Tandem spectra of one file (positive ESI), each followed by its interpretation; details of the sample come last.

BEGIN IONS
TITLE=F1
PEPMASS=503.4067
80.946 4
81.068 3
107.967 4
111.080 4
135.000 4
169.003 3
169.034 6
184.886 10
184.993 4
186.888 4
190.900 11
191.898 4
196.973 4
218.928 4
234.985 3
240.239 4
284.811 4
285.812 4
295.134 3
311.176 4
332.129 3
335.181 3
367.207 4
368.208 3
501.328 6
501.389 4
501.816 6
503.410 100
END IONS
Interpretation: Composition C30H56NaO4+; not identified further. This ion alone may not settle the call. Retention 9.1 min.

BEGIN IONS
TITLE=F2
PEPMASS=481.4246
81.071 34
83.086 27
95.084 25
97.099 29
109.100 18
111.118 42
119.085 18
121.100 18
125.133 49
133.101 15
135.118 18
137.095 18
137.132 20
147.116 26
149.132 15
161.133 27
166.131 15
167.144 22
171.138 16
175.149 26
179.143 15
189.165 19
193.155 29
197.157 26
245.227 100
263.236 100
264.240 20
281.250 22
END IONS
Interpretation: Ion C30H57O4+, likely [M+H]+ of C30H56O4; structure open. Class: Fatty Acyls. Retention 9.2 min.
Peaks: m/z 81.071 C6H9+ | m/z 83.086 C6H11+ | m/z 95.084 C7H11+ | m/z 109.100 C8H13+ | m/z 111.118 C8H15+ | m/z 119.085 C9H11+ | m/z 121.100 C9H13+ | m/z 125.133 C9H17+ | m/z 133.101 C10H13+ | m/z 135.118 C10H15+ | m/z 137.095 C9H13O+ | m/z 137.132 C10H17+ | m/z 147.116 C11H15+ | m/z 149.132 C11H17+ | m/z 161.133 C12H17+ | m/z 167.144 C11H19O+ | m/z 171.138 C10H19O2+ | m/z 175.149 C13H19+ | m/z 179.143 C12H19O+ | m/z 245.227 C18H29+ | m/z 263.236 C18H31O+ | m/z 281.250 C18H33O2+
Candidates for C30H56O4 [M+H]+, with the chance of each: 6% dodecanoyl (Z,12R)-12-hydroxyoctadec-9-enoate, CCCCCCCCCCCC(=O)OC(=O)CCCCCCCC=CCC(O)CCCCCC | 4% CCCCCCCCCCOC(=O)CCCCCCCC=CCC(CCCCCC)OC(C)=O (in silico) | 90% not listed

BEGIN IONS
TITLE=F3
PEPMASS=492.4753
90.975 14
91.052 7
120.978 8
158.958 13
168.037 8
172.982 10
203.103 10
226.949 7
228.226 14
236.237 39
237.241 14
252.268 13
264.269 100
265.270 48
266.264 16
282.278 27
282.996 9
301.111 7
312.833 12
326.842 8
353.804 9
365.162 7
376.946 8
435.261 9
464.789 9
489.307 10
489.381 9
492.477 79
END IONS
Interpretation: Best ion formula, uncertain: C32H62NO2+. Class: Sphingolipids. Retention 9.2 min.
Peaks: m/z 236.237 C16H30N+ | m/z 252.268 C17H34N+ | m/z 264.269 C18H34N+ | m/z 282.278 C18H36NO+ | m/z 492.477 C32H62NO2+ (precursor)

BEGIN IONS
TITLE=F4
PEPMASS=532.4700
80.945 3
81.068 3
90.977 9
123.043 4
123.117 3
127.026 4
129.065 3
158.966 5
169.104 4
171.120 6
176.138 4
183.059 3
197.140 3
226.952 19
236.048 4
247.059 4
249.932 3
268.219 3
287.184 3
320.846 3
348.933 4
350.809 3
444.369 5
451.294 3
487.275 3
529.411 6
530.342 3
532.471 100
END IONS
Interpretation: Composition C32H63NNaO3+; not identified further. This ion alone may not settle the call. Retention 9.2 min.

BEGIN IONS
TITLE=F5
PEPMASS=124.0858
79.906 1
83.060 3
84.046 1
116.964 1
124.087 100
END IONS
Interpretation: Best ion formula, uncertain: C6H10N3+. Retention 9.2 min.
Peaks: m/z 83.060 C4H7N2+ (C2H3N lost) | m/z 124.087 C6H10N3+ (precursor)

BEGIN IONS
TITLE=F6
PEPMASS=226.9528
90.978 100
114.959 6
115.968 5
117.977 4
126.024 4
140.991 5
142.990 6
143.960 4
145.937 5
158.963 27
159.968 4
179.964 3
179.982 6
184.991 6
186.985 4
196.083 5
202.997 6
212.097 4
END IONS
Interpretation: Reads as inorganic or metal-containing ion. Retention 9.2 min.

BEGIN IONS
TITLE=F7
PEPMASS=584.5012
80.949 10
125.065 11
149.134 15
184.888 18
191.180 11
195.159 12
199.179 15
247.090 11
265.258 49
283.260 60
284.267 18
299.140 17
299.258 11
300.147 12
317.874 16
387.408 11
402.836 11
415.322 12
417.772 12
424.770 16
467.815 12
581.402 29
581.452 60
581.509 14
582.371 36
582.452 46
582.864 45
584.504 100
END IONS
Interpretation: Best ion formula, uncertain: C36H67NNaO3+. This ion alone may not settle the call. Much of the strong signal is not assigned to this ion. Retention 9.4 min.

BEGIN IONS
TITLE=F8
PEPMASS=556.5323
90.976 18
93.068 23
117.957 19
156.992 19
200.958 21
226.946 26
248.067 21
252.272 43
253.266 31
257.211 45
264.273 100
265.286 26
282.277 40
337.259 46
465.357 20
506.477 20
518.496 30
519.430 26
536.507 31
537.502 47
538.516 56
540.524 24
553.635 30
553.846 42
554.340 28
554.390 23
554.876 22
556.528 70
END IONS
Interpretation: Best ion formula, uncertain: C34H70NO4+. Much of the strong signal is not assigned to this ion. Retention 9.4 min.

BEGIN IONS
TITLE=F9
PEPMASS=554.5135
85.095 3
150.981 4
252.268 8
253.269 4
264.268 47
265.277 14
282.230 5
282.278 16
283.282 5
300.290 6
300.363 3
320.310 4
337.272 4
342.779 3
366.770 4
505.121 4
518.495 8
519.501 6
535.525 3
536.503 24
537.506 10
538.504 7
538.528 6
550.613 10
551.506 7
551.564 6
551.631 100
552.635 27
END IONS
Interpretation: Composition C34H68NO4+; not identified further. Much of the strong signal is not assigned to this ion. Retention 9.4 min.

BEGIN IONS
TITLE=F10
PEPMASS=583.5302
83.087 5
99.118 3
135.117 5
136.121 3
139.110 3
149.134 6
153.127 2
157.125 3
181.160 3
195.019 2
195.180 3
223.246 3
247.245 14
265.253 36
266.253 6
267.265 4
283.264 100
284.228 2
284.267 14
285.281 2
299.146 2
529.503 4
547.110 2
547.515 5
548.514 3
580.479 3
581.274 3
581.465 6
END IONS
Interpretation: Ion C36H71O5+, likely [M+H]+ of C36H70O5; structure open. This scan alone may not settle the call. Retention 9.4 min.
Peaks: m/z 135.117 C10H15+ | m/z 265.253 C18H33O+ | m/z 283.264 C18H35O2+
Candidates for C36H70O5 [M+H]+, with the chance of each: 32% 12-(7-hydroxyoctadecanoyloxy)octadecanoic acid, CCCCCCCCCCCC(O)CCCCCC(=O)OC(CCCCCC)CCCCCCCCCCC(=O)O | 12% 12-(12-hydroxyoctadecanoyloxy)octadecanoic acid, CCCCCCC(O)CCCCCCCCCCC(=O)OC(CCCCCC)CCCCCCCCCCC(=O)O | 4% 4-(12-hydroxyoctadecanoyloxy)octadecanoic acid, CCCCCCCCCCCCCCC(CCC(=O)O)OC(=O)CCCCCCCCCCC(O)CCCCCC | 52% not listed

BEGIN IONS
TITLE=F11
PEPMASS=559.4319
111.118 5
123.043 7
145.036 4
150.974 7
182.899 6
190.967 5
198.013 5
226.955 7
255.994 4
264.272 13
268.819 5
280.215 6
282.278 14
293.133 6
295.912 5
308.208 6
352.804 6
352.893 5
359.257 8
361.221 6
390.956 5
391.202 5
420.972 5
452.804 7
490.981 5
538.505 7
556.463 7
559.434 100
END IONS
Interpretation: Best ion formula, uncertain: C35H59O5+. This scan alone may not settle the call. Retention 9.4 min.

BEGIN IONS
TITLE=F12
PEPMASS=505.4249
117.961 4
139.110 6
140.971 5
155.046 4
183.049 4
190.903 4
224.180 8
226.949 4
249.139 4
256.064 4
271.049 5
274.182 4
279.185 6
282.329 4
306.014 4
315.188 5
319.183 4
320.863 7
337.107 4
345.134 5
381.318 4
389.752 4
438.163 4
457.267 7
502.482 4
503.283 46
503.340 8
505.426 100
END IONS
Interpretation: Best ion formula, uncertain: C30H58NaO4+. This ion alone may not settle the call. Retention 9.4 min.

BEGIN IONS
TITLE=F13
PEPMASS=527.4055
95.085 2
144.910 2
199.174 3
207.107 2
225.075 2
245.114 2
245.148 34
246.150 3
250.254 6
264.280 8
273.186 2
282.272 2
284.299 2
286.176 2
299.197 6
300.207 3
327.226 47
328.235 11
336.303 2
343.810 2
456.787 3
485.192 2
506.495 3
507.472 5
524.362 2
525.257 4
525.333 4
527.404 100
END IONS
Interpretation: Formula candidates: C29H55N2O6+ (60% of fragment height). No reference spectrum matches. Retention 9.5 min.

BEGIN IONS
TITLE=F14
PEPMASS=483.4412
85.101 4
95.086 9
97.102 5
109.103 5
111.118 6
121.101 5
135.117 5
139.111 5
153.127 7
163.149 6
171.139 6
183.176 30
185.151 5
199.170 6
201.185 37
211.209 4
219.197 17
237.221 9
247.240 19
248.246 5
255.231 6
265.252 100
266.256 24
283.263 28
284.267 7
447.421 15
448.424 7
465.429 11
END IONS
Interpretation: [M+H]+ of C30H58O4; a weak lead is 12-dodecanoyloxyoctadecanoic acid, CCCCCCCCCCCC(=O)OC(CCCCCC)CCCCCCCCCCC(=O)O or something close to it. Class: Fatty Acyls. Retention 9.5 min.
Peaks: m/z 85.101 C6H13+ | m/z 95.086 C7H11+ | m/z 97.102 C7H13+ | m/z 111.118 C8H15+ | m/z 121.101 C9H13+ | m/z 135.117 C10H15+ | m/z 139.111 C9H15O+ | m/z 153.127 C10H17O+ | m/z 163.149 C12H19+ | m/z 171.139 C10H19O2+ | m/z 199.170 C12H23O2+ | m/z 201.185 C12H25O2+ | m/z 219.197 C12H27O3+ | m/z 237.221 C16H29O+ | m/z 247.240 C18H31+ | m/z 255.231 C16H31O2+ | m/z 265.252 C18H33O+ | m/z 283.263 C18H35O2+ | m/z 447.421 C30H55O2+ (2 H2O lost) | m/z 465.429 C30H57O3+ (H2O lost)
Candidates for C30H58O4 [M+H]+, with the chance of each: 10% FAHFA 30:0, CCCCCCCCCCCC(=O)OC(CCCCCCCCC)CCCCCCCC(=O)O | 10% 12-dodecanoyloxyoctadecanoic acid, CCCCCCCCCCCC(=O)OC(CCCCCC)CCCCCCCCCCC(=O)O | 4% 10-dodecanoyloxyoctadecanoic acid, CCCCCCCCCCCC(=O)OC(CCCCCCCC)CCCCCCCCC(=O)O | 76% not listed

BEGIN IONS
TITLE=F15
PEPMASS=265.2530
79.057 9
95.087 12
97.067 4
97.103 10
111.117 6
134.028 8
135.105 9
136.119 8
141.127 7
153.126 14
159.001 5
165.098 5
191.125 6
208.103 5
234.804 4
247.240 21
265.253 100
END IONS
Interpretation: Best ion formula, uncertain: C18H33O+. Retention 9.5 min.

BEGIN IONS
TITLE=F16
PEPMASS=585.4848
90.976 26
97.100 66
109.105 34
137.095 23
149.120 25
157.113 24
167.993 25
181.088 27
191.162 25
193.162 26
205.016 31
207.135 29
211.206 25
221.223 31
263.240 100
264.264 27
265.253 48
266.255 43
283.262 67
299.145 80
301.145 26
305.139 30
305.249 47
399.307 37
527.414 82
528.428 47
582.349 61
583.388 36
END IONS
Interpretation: Best ion formula, uncertain: C38H65O4+. This scan alone may not settle the call. Retention 9.5 min.

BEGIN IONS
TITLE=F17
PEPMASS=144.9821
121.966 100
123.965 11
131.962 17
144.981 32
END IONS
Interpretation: Reads as inorganic or metal-containing ion. Retention 9.5 min.

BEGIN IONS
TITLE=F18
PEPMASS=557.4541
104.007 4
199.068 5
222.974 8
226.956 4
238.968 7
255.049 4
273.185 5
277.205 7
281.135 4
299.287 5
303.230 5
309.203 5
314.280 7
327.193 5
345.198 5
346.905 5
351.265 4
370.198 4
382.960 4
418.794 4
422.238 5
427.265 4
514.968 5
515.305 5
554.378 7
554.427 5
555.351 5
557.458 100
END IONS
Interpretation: Best ion formula, uncertain: C34H62NaO4+. This ion alone may not settle the call. Retention 9.6 min.

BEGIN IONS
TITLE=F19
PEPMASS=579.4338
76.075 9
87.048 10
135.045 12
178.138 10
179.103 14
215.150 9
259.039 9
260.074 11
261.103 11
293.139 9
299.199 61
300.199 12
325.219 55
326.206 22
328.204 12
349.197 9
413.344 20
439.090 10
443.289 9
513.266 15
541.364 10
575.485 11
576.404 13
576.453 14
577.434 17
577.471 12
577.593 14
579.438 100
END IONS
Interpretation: Best ion formula, uncertain: C36H60NaO4+. This scan alone may not settle the call. Retention 9.6 min.

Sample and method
Organism or sample type: Homo sapiens
MS platform: impact
Sample metadata: time: day 0; material: feces; clinical group: healthy; extract: ethanol-water (9:1); method: C18 reverse phase, ESI positive, Maxis Impact HD
Study: Malawi Legume Study
Tags: Stool, metabolomics
